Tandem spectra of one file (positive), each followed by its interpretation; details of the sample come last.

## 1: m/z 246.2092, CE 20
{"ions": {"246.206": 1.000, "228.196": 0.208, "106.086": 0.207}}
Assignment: Ion formula C13H28NO3+; adduct and structure open. A better scan would help confirm this. Estimated probability 0.96. Eluted at 12.3 min.
Annotated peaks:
- 106.086 C4H12NO2+ (loss of C9H16O)
- 228.196 C13H26NO2+ (loss of H2O)
- 246.206 precursor

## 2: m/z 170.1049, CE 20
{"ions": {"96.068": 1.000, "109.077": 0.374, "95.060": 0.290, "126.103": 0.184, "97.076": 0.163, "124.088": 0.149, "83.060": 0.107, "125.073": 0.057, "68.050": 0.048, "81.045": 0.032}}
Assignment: Low-mass fragments fit 125.073 C6H9N2O+, 109.077 C6H9N2+. Candidate ion formulas, none certain: C6H12N5O+ (94% of fragment height). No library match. Eluted at 12.6 min.

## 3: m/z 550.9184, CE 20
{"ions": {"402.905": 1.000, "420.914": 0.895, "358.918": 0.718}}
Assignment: Reads as inorganic or metal-containing ion. Estimated probability 0.80. Eluted at 15.8 min.

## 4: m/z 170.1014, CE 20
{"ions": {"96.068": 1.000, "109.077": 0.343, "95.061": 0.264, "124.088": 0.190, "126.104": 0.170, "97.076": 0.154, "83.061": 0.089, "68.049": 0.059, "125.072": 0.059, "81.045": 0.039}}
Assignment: No formula scored well. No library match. Eluted at 12.5 min.

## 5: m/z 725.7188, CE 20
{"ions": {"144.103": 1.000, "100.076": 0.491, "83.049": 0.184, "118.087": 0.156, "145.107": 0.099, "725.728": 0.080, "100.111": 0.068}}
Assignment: Low-mass fragments fit 118.087 C5H12NO2+, 100.111 C6H14N+. Candidate ion formulas, none certain: C45H93N2O4+ (90% of fragment height). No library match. The spectrum may be mixed. Eluted at 15.4 min.

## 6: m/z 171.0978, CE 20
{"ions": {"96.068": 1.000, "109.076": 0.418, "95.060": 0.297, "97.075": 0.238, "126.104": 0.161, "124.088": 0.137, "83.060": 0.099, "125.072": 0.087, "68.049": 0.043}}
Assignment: Best ion formula, uncertain: C7H12N3O2+. The selected precursor is its M+1 isotope peak. Estimated probability 0.68. Eluted at 13.5 min.

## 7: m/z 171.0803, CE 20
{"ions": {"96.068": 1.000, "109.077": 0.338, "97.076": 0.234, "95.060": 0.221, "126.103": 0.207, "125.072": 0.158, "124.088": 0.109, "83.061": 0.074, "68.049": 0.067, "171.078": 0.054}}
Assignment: No formula scored well. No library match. Eluted at 12.9 min.

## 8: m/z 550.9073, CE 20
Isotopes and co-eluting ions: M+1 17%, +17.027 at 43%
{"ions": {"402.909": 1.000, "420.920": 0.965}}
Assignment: Reads as inorganic or metal-containing ion. Estimated probability 0.80. Eluted at 15.7 min.

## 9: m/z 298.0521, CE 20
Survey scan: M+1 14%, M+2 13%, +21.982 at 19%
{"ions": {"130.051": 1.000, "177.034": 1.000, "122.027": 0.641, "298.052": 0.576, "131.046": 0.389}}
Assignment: [M+H]+ of C8H15N3O5S2; probably Cystinylglycine, NC(CSSCC(N)C(=O)NCC(=O)O)C(=O)O or a near isomer. Likely class: Carboxylic acids and derivatives. Estimated probability 0.81. Eluted at 12.2 min.
Possible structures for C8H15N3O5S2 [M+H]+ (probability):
- Cystinylglycine, NC(CSSCC(N)C(=O)NCC(=O)O)C(=O)O: 0.81
- NCC(=O)NC(CSSCC(N)C(=O)O)C(=O)O: 0.09
- none of these: 0.10
Annotated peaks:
- 122.027 C3H8NO2S+ (loss of C5H8N2O3S)
- 130.051 C5H8NO3+ (loss of C3H8N2O2S2)
- 131.046 C4H7N2O3+ (loss of C4H9NO2S2)
- 177.034 C5H9N2O3S+ (loss of C3H7NO2S)
- 298.052 precursor

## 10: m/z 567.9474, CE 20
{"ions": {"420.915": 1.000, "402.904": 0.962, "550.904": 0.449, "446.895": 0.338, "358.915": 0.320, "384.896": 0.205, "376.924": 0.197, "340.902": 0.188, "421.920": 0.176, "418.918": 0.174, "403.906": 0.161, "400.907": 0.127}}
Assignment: Reads as inorganic or metal-containing ion. Estimated probability 0.80. Eluted at 15.9 min.

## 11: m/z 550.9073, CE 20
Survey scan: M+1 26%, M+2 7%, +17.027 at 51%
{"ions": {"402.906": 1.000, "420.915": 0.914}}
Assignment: Reads as inorganic or metal-containing ion. A better scan would help confirm this. Estimated probability 0.78. Eluted at 15.8 min.

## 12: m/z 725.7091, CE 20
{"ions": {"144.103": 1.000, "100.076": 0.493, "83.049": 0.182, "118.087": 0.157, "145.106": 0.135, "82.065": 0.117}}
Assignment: Low-mass fragments fit 118.087 C5H12NO2+. Candidate ion formulas, none certain: C45H93N2O4+ (89% of fragment height). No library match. Eluted at 15.3 min.

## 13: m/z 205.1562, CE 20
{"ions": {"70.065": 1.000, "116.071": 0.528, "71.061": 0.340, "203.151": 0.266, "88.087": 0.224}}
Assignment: Best ion formula, uncertain: C9H21N2O3+. Estimated probability 0.70. Eluted at 14.7 min.
Annotated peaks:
- 70.065 C4H8N+ (loss of C5H13NO3)
- 71.061 C3H7N2+ (loss of C6H14O3)
- 116.071 C5H10NO2+ (loss of C4H11NO)

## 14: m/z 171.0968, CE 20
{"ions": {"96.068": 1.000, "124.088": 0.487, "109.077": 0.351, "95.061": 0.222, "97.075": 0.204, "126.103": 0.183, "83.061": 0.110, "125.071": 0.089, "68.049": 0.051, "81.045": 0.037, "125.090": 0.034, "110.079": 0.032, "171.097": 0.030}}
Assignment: Tentatively 3-methylhistidine, Cn1cncc1CC(N)C(=O)O (C7H11N3O2, [M+H]+). Likely class: Carboxylic acids and derivatives. The selected precursor is its M+1 isotope peak. Estimated probability 0.70. Eluted at 12.1 min.

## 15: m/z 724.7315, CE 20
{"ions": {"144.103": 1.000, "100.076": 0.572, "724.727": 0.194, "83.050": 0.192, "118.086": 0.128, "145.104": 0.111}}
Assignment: Reads as multiply charged ion. This ion alone may not settle the call. Estimated probability 0.90. Eluted at 15.4 min.

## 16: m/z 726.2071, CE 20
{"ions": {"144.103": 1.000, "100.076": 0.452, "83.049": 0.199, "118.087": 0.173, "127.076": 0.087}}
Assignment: Low-mass fragments fit 118.087 C5H12NO2+. Candidate ion formulas, none certain: C35H36NO16+ (100% of fragment height). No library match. Eluted at 15.6 min.

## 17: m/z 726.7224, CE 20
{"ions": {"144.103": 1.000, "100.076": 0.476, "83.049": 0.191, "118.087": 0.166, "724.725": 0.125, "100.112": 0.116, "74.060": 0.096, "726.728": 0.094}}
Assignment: Low-mass fragments fit 118.087 C5H12NO2+, 100.112 C6H14N+, 74.060 C3H8NO+. No formula scored well. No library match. The spectrum may be mixed. Eluted at 15.6 min.

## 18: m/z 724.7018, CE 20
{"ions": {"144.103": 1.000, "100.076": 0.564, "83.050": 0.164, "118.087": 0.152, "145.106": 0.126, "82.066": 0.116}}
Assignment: Low-mass fragments fit 118.087 C5H12NO2+, 82.066 C5H8N+. Candidate ion formulas, none certain: C49H90NO2+ (89% of fragment height); C46H94NO2S+ (100% of fragment height). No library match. Eluted at 15.6 min.

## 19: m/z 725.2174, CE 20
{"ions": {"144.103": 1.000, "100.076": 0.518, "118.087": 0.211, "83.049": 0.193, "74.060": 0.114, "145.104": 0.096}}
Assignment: Low-mass fragments fit 118.087 C5H12NO2+, 74.060 C3H8NO+. No formula scored well. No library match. The spectrum may be mixed. Eluted at 15.6 min.

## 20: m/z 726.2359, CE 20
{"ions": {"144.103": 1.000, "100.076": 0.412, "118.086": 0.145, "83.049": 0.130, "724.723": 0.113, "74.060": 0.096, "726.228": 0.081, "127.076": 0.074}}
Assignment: Low-mass fragments fit 118.086 C5H12NO2+, 74.060 C3H8NO+. Candidate ion formulas, none certain: C43H36NO10+ (90% of fragment height). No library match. The spectrum may be mixed. Eluted at 15.4 min.

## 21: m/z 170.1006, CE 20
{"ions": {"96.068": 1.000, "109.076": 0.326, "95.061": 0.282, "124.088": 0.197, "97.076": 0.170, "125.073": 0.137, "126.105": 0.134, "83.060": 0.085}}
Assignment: No formula scored well. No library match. Eluted at 13.8 min.

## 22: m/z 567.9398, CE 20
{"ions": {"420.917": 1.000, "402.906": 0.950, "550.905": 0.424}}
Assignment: Reads as inorganic or metal-containing ion. A better scan would help confirm this. Estimated probability 0.78. Eluted at 15.7 min.

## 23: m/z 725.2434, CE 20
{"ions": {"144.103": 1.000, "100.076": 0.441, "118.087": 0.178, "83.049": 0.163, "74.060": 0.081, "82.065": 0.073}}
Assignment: Low-mass fragments fit 118.087 C5H12NO2+, 74.060 C3H8NO+. No formula scored well. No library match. Eluted at 15.5 min.

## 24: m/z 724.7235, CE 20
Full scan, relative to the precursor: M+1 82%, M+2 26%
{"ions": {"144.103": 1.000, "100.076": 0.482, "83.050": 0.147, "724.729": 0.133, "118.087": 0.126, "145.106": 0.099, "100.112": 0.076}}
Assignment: Reads as multiply charged ion. This ion alone may not settle the call. Estimated probability 0.90. Eluted at 15.5 min.

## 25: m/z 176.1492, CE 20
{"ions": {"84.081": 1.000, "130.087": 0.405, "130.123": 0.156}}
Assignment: Best ion formula, uncertain: C8H19N2O2+. The selected precursor is its M+1 isotope peak. Estimated probability 0.62. Eluted at 14.8 min.

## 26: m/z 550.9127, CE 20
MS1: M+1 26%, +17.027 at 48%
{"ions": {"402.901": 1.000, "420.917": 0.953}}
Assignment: Reads as inorganic or metal-containing ion. Estimated probability 0.80. Eluted at 15.7 min.

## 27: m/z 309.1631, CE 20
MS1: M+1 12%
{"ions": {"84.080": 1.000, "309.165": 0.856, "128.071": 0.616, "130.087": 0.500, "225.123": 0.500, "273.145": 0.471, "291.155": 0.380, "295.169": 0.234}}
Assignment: Ion formula C12H25N2O7+; adduct and structure open. A better scan would help confirm this. Estimated probability 0.91. Eluted at 15.8 min.
Possible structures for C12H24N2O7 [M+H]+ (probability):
- fructosyl-lysine, NC(CCCCNCC(=O)C(O)C(O)C(O)CO)C(=O)O: 0.25
- none of these: 0.75
Annotated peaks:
- 84.080 C5H10N+
- 128.071 C6H10NO2+ (loss of C6H15NO5)
- 130.087 C6H12NO2+ (loss of C6H13NO5)
- 225.123 C11H17N2O3+ (loss of CH8O4)
- 273.145 C12H21N2O5+ (loss of 2 H2O)
- 291.155 C12H23N2O6+ (loss of H2O)
- 309.165 precursor

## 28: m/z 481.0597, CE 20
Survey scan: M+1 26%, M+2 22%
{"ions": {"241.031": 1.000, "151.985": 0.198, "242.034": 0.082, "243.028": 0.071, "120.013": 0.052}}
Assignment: Possibly a dimer of the ion at 241.031. Candidate ion formulas, none certain: C16H21N2O11S2+ (100% of fragment height). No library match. Eluted at 12.0 min.

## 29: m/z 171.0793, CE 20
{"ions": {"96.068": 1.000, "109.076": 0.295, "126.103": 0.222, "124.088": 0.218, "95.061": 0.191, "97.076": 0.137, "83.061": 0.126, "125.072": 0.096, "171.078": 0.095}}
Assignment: C7H11N2O3+; most likely C7H10N2O3 as [M+H]+. No structure assigned. Estimated probability 0.90. Eluted at 14.1 min.
Annotated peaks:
- 83.061 C4H7N2+ (loss of C3H4O3)
- 95.061 C5H7N2+ (loss of C2H4O3)
- 97.076 C5H9N2+ (loss of C2H2O3)
- 109.076 C6H9N2+ (loss of CH2O3)
- 125.072 C6H9N2O+ (loss of CH2O2)
- 171.078 precursor

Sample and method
Source: Homo sapiens
Mass spectrometer: Bruker Impact II QqTOF
Preparation in this study: Serum extracted with methanol and methyl tert-butyl ether, polar phase reconstituted in acetonitrile/water; HILIC (SeQuant ZIC-pHILIC) LC-MS/MS on Bruker Impact II QqTOF, data-dependent acquisition, positive mode.
Method: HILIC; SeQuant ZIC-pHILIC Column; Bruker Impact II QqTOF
Material: serum
Clinical group: decompensated NAFLD-related cirrhosis
Sample: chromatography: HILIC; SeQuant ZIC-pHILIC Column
Data set: Cirrhosis-related metabolomics study
